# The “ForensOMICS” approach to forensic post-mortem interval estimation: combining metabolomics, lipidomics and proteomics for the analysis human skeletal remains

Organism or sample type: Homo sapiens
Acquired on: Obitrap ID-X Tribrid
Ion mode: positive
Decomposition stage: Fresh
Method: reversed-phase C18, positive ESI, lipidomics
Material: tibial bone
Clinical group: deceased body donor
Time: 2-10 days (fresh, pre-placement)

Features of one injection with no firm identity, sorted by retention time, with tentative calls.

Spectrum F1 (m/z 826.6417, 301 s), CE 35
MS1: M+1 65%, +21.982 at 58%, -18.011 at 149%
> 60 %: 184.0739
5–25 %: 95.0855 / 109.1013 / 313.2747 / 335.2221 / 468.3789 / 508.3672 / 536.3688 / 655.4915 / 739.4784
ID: By mass alone: 109.1013 C8H13+, 95.0855 C7H11+.

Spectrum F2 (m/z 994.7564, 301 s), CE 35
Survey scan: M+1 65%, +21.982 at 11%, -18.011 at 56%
> 60 %: 109.1012 [C8H13+] / 293.2121 [C18H29O3+] / 994.7452 [precursor]
25–60 %: 105.0699 [C8H9+] / 107.0857 [C8H11+] / 119.0857 [C9H11+] / 121.1012 / 147.1170 [C11H15+] / 149.1324 [C11H17+] / 631.4954 [C39H67O6+]
ID: Tentative composition C57H104NO12+. Confidence 0.56.

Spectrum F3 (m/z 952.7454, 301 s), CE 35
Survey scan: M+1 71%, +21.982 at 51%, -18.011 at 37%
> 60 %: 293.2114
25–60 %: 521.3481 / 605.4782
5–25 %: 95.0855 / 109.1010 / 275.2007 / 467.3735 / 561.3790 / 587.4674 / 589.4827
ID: By mass alone: 109.1010 C8H13+, 95.0855 C7H11+.
